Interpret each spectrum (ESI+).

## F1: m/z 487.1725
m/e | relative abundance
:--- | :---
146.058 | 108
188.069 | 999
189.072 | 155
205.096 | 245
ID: Formula candidates: C24H27N2O9+ (score 0.12, explains 100%). Retention 0.9 min.

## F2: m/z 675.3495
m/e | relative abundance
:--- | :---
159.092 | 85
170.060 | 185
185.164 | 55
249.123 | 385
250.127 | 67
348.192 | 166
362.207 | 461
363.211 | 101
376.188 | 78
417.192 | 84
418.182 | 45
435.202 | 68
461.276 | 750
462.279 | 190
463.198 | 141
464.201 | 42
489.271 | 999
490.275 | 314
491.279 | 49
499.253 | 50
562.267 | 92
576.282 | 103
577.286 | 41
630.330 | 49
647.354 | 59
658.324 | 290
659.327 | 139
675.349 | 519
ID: Losses from the precursor: NH3 to 658.324. Formula candidates: C35H51N2O11+ (score 0.33, explains 100%); C41H47N4O5+ (score 0.11, explains 100%). Retention 4.4 min.

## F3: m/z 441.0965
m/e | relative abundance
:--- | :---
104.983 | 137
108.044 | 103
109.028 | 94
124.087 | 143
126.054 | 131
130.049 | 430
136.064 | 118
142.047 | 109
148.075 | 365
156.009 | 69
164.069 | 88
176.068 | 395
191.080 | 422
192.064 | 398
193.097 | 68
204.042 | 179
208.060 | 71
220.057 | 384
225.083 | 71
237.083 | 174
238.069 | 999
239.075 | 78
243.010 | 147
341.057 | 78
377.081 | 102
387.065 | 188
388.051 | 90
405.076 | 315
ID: Losses from the precursor: 2 H2O to 405.076, 3 H2O to 387.065, CH2O2 + H2O to 377.081. Formula candidates: C18H21N2O9S+ (score 0.26, explains 97%); C14H21N2O14+ (score 0.10, explains 97%). Retention 1.1 min.

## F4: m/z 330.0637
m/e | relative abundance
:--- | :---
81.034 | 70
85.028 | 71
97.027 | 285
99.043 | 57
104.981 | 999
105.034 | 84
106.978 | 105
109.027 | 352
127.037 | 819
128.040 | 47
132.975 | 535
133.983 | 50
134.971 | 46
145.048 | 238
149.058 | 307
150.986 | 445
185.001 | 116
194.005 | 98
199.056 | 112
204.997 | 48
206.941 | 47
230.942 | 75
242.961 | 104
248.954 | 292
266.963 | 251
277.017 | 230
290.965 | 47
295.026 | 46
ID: Formula candidates: C13H16NO7S+ (score 0.42, explains 80%). Retention 1.2 min.

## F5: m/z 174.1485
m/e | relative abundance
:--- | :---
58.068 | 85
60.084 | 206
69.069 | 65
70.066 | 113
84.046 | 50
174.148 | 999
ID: C9H20NO2+; most likely C9H19NO2 as [M+H]+. No structure assigned. Retention 0.4 min.

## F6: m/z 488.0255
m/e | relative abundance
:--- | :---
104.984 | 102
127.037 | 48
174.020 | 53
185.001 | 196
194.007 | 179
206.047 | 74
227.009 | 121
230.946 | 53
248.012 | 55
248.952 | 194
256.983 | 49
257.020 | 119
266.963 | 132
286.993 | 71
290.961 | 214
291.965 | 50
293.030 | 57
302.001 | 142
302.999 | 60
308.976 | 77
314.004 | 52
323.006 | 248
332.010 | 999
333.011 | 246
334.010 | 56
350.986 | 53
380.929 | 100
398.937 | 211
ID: Not annotated. Retention 1.2 min.

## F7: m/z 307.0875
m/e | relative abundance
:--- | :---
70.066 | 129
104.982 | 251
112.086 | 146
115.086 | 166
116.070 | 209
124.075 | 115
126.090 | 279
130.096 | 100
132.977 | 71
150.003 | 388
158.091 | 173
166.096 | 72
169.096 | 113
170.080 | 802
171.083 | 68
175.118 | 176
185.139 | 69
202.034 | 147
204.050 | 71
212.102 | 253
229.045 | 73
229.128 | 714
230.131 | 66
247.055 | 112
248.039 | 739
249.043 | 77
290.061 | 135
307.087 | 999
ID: Tentatively NC(N)=NCCCC(NC(=O)C1CSSC1)C(=O)O (C10H18N4O3S2, [M+H]+). Class: Carboxylic acids and derivatives. Confidence 0.51. Retention 0.8 min.
Peak assignments: m/z 307.087 C10H19N4O3S2+ (precursor) | m/z 290.061 C10H16N3O3S2+ (loss of NH3) | m/z 248.039 C9H14NO3S2+ (loss of CH5N3) | m/z 247.055 C9H15N2O2S2+ (loss of CH4N2O) | m/z 229.128 C9H17N4O3+ (loss of CH2S2) | m/z 229.045 C9H13N2OS2+ (loss of CH6N2O2) | m/z 212.102 C9H14N3O3+ (loss of CH5NS2) | m/z 204.050 C8H14NOS2+ | m/z 202.034 C8H12NOS2+ | m/z 185.139 C8H17N4O+ | m/z 175.118 C6H15N4O2+ | m/z 170.080 C8H12NO3+ | m/z 169.096 C8H13N2O2+ | m/z 166.096 C8H12N3O+ | m/z 158.091 C6H12N3O2+ | m/z 150.003 C4H8NOS2+ | m/z 132.977 C4H5OS2+ | m/z 130.096 C5H12N3O+ | m/z 126.090 C7H12NO+ | m/z 124.075 C7H10NO+ | m/z 116.070 C5H10NO2+ | m/z 115.086 C5H11N2O+ | m/z 112.086 C5H10N3+ | m/z 104.982 C3H5S2+ | m/z 70.066 C4H8N+
Structure candidates for C10H18N4O3S2 [M+H]+, most likely first: NC(N)=NCCCC(NC(=O)C1CSSC1)C(=O)O, p=51% | other, p=49%

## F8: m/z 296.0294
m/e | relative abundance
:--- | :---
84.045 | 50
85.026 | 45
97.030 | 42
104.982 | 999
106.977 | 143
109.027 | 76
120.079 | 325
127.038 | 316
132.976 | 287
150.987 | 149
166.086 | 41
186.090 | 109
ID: Low-mass fragments fit 84.045 C4H6NO+. Formula candidates: C5H16NO9P2+ (score 0.25, explains 82%). Retention 1.6 min.

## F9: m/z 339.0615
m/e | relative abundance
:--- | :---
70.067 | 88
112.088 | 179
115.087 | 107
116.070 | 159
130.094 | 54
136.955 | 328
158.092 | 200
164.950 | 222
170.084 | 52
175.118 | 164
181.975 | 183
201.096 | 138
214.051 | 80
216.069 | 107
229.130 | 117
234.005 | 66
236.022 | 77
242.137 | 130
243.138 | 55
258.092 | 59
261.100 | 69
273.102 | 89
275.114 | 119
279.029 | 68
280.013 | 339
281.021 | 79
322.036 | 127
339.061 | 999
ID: Losses from the precursor: NH3 to 322.036. Low-mass fragments fit 116.070 C5H10NO2+, 115.087 C5H11N2O+, 70.067 C4H8N+. Formula candidates: C9H15N4O8S+ (score 0.25, explains 82%); C9H17N4O6P2+ (score 0.16, explains 87%). Retention 3.0 min.

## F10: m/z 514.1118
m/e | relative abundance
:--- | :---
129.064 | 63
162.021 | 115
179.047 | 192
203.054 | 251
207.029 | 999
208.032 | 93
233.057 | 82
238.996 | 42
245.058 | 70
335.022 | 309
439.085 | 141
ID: Ion formula probably C20H24N3O11S+. Class: Carboxylic acids and derivatives. Confidence 0.66. Retention 1.4 min.
Peak assignments: m/z 335.022 C15H11O7S+ | m/z 207.029 C10H7O5+ | m/z 162.021 C5H8NO3S+ | m/z 129.064 C5H9N2O2+

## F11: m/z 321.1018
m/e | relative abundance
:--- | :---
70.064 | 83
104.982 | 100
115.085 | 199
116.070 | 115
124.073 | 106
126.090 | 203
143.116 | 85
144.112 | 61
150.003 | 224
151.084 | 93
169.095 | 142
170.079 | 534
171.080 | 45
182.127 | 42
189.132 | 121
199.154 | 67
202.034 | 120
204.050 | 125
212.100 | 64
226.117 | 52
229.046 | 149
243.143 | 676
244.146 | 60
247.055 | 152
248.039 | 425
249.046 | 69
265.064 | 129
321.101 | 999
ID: Low-mass fragments fit 116.070 C5H10NO2+, 115.085 C5H11N2O+, 70.064 C4H8N+. Retention 1.2 min.

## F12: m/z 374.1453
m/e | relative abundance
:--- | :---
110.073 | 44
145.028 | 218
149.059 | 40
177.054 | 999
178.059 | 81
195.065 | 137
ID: [M+NH4]+ of C16H20O9; a weak lead is COc1cc(C=CC(=O)O)ccc1OC1OC(CO)C(O)C(O)C1O or something close to it. Class: Organooxygen compounds. Confidence 0.59. Retention 3.1 min.
Peak assignments: m/z 195.065 C10H11O4+ | m/z 177.054 C10H9O3+ | m/z 149.059 C9H9O2+ | m/z 145.028 C9H5O2+
Structure candidates for C16H20O9 [M+NH4]+, most likely first: COc1cc(C=CC(=O)O)ccc1OC1OC(CO)C(O)C(O)C1O, p=59% | Feruloyl Hexoside, COc1cc(C=CC(=O)OC2OC(CO)C(O)C(O)C2O)ccc1O, p=12% | other, p=29%

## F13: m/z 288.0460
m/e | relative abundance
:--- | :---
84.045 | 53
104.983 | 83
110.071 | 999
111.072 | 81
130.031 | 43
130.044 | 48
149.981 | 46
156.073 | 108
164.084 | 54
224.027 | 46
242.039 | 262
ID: Losses from the precursor: CH2O2 to 242.039. Low-mass fragments fit 84.045 C4H6NO+. Retention 0.6 min.

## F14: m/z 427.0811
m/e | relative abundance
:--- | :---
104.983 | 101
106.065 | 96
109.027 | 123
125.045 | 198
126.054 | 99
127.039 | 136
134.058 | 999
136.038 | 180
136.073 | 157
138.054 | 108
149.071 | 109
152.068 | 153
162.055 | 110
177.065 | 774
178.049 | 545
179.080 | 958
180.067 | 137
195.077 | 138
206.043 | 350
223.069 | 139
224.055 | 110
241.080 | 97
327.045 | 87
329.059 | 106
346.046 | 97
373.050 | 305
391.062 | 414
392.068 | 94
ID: Losses from the precursor: 2 H2O to 391.062, 3 H2O to 373.050. Formula candidates: C17H19N2O9S+ (score 0.10, explains 100%); C13H19N2O14+ (score 0.10, explains 100%). Retention 1.0 min.

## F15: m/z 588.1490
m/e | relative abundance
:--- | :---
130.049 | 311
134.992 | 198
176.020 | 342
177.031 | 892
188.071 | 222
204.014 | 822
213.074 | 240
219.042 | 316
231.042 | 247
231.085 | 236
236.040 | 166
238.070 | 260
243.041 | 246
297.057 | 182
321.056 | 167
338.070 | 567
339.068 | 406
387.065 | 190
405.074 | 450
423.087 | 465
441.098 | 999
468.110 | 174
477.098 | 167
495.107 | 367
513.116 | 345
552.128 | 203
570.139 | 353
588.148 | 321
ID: Losses from the precursor: H2O to 570.139, 2 H2O to 552.128, C2H5NO2 to 513.116. Formula candidates: C24H31NO14P+ (score 0.40, explains 100%); C29H27NNaO11+ (score 0.09, explains 100%). Retention 0.9 min.

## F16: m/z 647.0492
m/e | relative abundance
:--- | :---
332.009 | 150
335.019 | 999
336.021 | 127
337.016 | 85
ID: Formula candidates: C25H20NaO19+ (score 0.12, explains 100%). Retention 1.2 min.

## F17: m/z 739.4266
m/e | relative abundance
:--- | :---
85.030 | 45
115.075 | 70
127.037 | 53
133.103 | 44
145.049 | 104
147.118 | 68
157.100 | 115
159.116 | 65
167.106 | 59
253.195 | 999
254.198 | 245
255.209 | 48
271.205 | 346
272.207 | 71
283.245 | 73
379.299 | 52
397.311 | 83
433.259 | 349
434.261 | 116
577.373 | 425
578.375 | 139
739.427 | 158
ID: [M+H-H2O]+ of C39H64O14; a weak lead is CC(CCC1(O)OC2CC3C4CC=C5CC(OC6OC(CO)C(O)C(O)C6O)CCC5(C)C4CCC3(C)C2C1C)COC1OC(CO)C(O)C(O)C1O or something close to it. Confidence 0.51. Retention 4.7 min.
Peak assignments: m/z 739.427 C39H63O13+ (precursor) | m/z 577.373 C33H53O8+ | m/z 433.259 C25H37O6+ | m/z 397.311 C27H41O2+ | m/z 379.299 C27H39O+ | m/z 271.205 C19H27O+ | m/z 255.209 C19H27+ | m/z 253.195 C19H25+ | m/z 167.106 C10H15O2+ | m/z 159.116 C12H15+ | m/z 157.100 C12H13+ | m/z 147.118 C11H15+ | m/z 145.049 C6H9O4+ | m/z 115.075 C6H11O2+ | m/z 85.030 C4H5O2+
Structure candidates, most likely first: CC(CCC1(O)OC2CC3C4CC=C5CC(OC6OC(CO)C(O)C(O)C6O)CCC5(C)C4CCC3(C)C2C1C)COC1OC(CO)C(O)C(O)C1O as [M+H-H2O]+, p=13% | Funkioside C, CC1CCC2(OC1)OC1CC3C4CC=C5CC(OC6OC(CO)C(OC7OC(CO)C(O)C(O)C7O)C(O)C6O)CCC5(C)C4CCC3(C)C1C2C as [M+H]+, p=13% | Melongoside F, CC1CCC2(OC1)OC1CC3C4CC=C5CC(OC6OC(CO)C(O)C(O)C6OC6OC(CO)C(O)C(O)C6O)CCC5(C)C4CCC3(C)C1C2C as [M+H]+, p=7% | CC1CCC2(OC1)OC1CC3C4CC=C5CC(OC6OC(CO)C(O)C(OC7OC(CO)C(O)C(O)C7O)C6O)CCC5(C)C4CCC3(C)C1C2C as [M+H]+, p=4% | other, p=63%

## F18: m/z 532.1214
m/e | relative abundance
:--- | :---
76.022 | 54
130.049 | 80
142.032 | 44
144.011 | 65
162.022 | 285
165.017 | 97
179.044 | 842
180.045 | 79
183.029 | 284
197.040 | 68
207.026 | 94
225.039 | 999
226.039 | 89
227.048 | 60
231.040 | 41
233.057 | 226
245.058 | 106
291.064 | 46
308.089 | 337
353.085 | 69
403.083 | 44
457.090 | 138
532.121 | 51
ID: Losses from the precursor: C2H5NO2 to 457.090. Formula candidates: C23H22N3O12+ (score 0.15, explains 94%). Retention 0.7 min.

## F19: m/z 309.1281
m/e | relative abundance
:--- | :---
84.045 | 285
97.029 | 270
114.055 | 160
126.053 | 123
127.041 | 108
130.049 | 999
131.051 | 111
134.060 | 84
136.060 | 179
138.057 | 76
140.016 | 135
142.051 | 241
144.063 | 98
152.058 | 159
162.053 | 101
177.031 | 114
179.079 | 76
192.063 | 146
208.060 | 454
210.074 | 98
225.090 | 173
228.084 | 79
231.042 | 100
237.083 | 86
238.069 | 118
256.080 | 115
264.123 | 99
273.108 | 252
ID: Tentatively NC(=O)CCC(NCC(=O)C(O)C(O)C(O)CO)C(=O)O (C11H20N2O8, [M+H]+). Class: Carboxylic acids and derivatives. Confidence 0.52. Retention 0.5 min.
Peak assignments: m/z 273.108 C11H17N2O6+ (loss of 2 H2O) | m/z 256.080 C11H14NO6+ (loss of 2 H2O + NH3) | m/z 238.069 C11H12NO5+ (loss of H9NO3) | m/z 208.060 C10H10NO4+ | m/z 177.031 C8H5N2O3+ | m/z 162.053 C9H8NO2+ | m/z 142.051 C6H8NO3+ | m/z 136.060 C4H10NO4+ | m/z 134.060 C8H8NO+ | m/z 130.049 C5H8NO3+ | m/z 126.053 C6H8NO2+ | m/z 114.055 C5H8NO2+ | m/z 97.029 C5H5O2+ | m/z 84.045 C4H6NO+
Structure candidates for C11H20N2O8 [M+H]+, most likely first: NC(=O)CCC(NCC(=O)C(O)C(O)C(O)CO)C(=O)O, p=52% | other, p=48%

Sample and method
Source given for the study: food metagenome
Instrument: maXis
Preparation in this study: Standard ethanol extraction; C18 reversed-phase UHPLC; Bruker maXis Impact Q-TOF, positive polarity LC-MS/MS.
Sample: treatment: raw; material: white asparagus; method: C18 RP-UHPLC, positive mode, maXis Impact; extract: ethanol
Project: GFOP - Food - Plate12 fruit vegetable
Keywords: Global FoodOmics, food, fruit, vegetable, GFOP, metabolome
